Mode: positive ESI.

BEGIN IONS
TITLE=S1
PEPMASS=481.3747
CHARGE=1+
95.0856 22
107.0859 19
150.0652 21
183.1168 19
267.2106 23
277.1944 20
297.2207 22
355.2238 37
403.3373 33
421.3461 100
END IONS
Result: By mass alone: 107.0859 C8H11+, 95.0856 C7H11+. It comes off at 1171 s.

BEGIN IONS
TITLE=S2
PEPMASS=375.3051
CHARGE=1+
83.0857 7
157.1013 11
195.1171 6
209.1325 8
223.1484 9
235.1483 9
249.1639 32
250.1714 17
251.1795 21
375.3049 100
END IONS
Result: Ion formula C28H39+; adduct and structure open. A better scan would help confirm this. Estimated probability 0.90. It comes off at 1175 s.
Peaks:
  m/z 83.0857 C6H11+
  m/z 157.1013 C12H13+
  m/z 195.1171 C15H15+
  m/z 209.1325 C16H17+
  m/z 223.1484 C17H19+
  m/z 235.1483 C18H19+
  m/z 249.1639 C19H21+
  m/z 250.1714 C19H22+•
  m/z 251.1795 C19H23+
  m/z 375.3049 C28H39+ (precursor)

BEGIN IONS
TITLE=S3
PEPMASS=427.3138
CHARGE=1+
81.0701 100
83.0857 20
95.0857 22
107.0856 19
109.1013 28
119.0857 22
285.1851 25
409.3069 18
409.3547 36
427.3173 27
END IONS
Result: By mass alone: 119.0857 C9H11+, 109.1013 C8H13+, 107.0856 C8H11+, 95.0857 C7H11+, 83.0857 C6H11+, 81.0701 C6H9+. It comes off at 1176 s.

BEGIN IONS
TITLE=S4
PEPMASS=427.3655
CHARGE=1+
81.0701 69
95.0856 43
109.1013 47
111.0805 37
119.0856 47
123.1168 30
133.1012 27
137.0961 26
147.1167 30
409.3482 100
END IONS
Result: By mass alone: 147.1167 C11H15+, 133.1012 C10H13+, 123.1168 C9H15+, 119.0856 C9H11+, 111.0805 C7H11O+, 109.1013 C8H13+, 95.0856 C7H11+, 81.0701 C6H9+. It comes off at 1178 s.

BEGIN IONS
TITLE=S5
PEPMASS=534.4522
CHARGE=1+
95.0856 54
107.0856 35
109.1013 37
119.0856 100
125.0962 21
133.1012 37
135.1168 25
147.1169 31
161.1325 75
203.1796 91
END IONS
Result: C33H60NO4+; most likely C33H56O4 as [M+NH4]+. No structure assigned. Estimated probability 0.88. It comes off at 1178 s.
Peaks:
  m/z 95.0856 C7H11+
  m/z 107.0856 C8H11+
  m/z 109.1013 C8H13+
  m/z 119.0856 C9H11+
  m/z 125.0962 C8H13O+
  m/z 133.1012 C10H13+
  m/z 135.1168 C10H15+
  m/z 147.1169 C11H15+
  m/z 161.1325 C12H17+
  m/z 203.1796 C15H23+

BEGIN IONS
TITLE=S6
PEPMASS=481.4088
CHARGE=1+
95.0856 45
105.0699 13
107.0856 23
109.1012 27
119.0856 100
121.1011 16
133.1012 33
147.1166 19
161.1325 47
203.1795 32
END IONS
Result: By mass alone: 161.1325 C12H17+, 147.1166 C11H15+, 133.1012 C10H13+, 121.1011 C9H13+, 119.0856 C9H11+, 109.1012 C8H13+, 107.0856 C8H11+, 105.0699 C8H9+, 95.0856 C7H11+. Ranked ion formulas (unconfirmed): C30H57O2S+ (score 0.19, explains 93%). It comes off at 1179 s.

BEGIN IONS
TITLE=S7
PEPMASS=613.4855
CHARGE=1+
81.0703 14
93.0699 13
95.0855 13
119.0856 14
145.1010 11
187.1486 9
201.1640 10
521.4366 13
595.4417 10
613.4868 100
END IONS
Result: Ion formula probably C39H65O5+. It comes off at 1180 s.
Peaks:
  m/z 81.0703 C6H9+
  m/z 93.0699 C7H9+
  m/z 95.0855 C7H11+
  m/z 119.0856 C9H11+
  m/z 145.1010 C11H13+
  m/z 187.1486 C14H19+
  m/z 201.1640 C15H21+
  m/z 521.4366 C36H57O2+
  m/z 613.4868 C39H65O5+ (precursor)

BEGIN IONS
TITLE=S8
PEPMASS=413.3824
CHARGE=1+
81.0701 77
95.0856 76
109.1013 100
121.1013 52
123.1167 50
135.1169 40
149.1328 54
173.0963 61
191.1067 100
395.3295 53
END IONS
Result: By mass alone: 149.1328 C11H17+, 135.1169 C10H15+, 123.1167 C9H15+, 121.1013 C9H13+, 109.1013 C8H13+, 95.0856 C7H11+, 81.0701 C6H9+. It comes off at 1180 s.

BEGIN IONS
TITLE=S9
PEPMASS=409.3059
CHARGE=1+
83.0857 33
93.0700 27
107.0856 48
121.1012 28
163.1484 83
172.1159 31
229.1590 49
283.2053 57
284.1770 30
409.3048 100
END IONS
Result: By mass alone: 163.1484 C12H19+, 121.1012 C9H13+, 107.0856 C8H11+, 93.0700 C7H9+, 83.0857 C6H11+. It comes off at 1181 s.

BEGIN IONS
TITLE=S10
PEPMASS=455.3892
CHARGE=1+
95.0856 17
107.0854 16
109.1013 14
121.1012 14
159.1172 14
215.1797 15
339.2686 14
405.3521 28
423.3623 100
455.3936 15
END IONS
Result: Neutral losses: CH4O to 423.3623. Ranked ion formulas (unconfirmed): C31H51O2+ (score 0.90, explains 100%). If C31H51O2+: fragment formulas: 423.3623 C30H47O+, 405.3521 C30H45+, 339.2686 C24H35O+, 215.1797 C16H23+, 159.1172 C12H15+, 121.1012 C9H13+, 109.1013 C8H13+, 107.0854 C8H11+, 95.0856 C7H11+. It comes off at 1183 s.

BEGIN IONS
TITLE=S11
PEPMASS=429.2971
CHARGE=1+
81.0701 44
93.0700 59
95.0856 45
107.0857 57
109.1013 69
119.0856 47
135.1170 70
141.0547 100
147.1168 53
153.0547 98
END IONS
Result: Ion formula probably C20H46O7P+. May be an in-source fragment. Estimated probability 0.58. It comes off at 1184 s.
Peaks:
  m/z 81.0701 C6H9+
  m/z 93.0700 C7H9+
  m/z 95.0856 C7H11+
  m/z 107.0857 C8H11+
  m/z 109.1013 C8H13+
  m/z 119.0856 C9H11+
  m/z 135.1170 C10H15+
  m/z 141.0547 C7H9O3+
  m/z 147.1168 C11H15+
  m/z 153.0547 C8H9O3+

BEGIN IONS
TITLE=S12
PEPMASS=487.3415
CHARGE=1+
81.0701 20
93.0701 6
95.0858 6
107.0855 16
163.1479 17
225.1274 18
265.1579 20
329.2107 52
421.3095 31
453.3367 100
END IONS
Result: Ion formula C30H47O5+; adduct and structure open. Estimated probability 0.96. It comes off at 1185 s.
Peaks:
  m/z 81.0701 C6H9+
  m/z 93.0701 C7H9+
  m/z 95.0858 C7H11+
  m/z 107.0855 C8H11+
  m/z 163.1479 C12H19+
  m/z 225.1274 C16H17O+
  m/z 265.1579 C19H21O+
  m/z 329.2107 C21H29O3+
  m/z 421.3095 C29H41O2+

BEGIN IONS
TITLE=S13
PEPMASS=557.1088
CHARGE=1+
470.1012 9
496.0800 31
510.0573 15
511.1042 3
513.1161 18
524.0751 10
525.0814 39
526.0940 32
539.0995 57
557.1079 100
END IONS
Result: C30H21O11+; most likely C30H20O11 as [M+H]+. No structure assigned. Estimated probability 0.70. It comes off at 1186 s.
Peaks:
  m/z 470.1012 C27H18O8+•
  m/z 496.0800 C28H16O9+•
  m/z 511.1042 C29H19O9+
  m/z 513.1161 C29H21O9+
  m/z 524.0751 C29H16O10+•
  m/z 525.0814 C29H17O10+
  m/z 539.0995 C30H19O10+
  m/z 557.1079 C30H21O11+ (precursor)

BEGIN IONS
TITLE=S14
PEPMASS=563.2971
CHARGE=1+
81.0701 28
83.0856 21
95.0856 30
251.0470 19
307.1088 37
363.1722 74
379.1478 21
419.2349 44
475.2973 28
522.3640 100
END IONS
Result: By mass alone: 95.0856 C7H11+, 83.0856 C6H11+, 81.0701 C6H9+. It comes off at 1187 s.

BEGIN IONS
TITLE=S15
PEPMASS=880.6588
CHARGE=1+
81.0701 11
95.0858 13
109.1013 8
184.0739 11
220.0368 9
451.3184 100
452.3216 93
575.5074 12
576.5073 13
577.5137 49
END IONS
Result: By mass alone: 109.1013 C8H13+, 95.0858 C7H11+, 81.0701 C6H9+. It comes off at 1193 s.

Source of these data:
Organism: Fusarium culmorum
Instrument: Q-Exactive
Preparation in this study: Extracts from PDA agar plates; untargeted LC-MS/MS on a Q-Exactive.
Treatment: monoculture
Medium: PDA agar
Data set: Fusarium - Serratia Interaction
Accession: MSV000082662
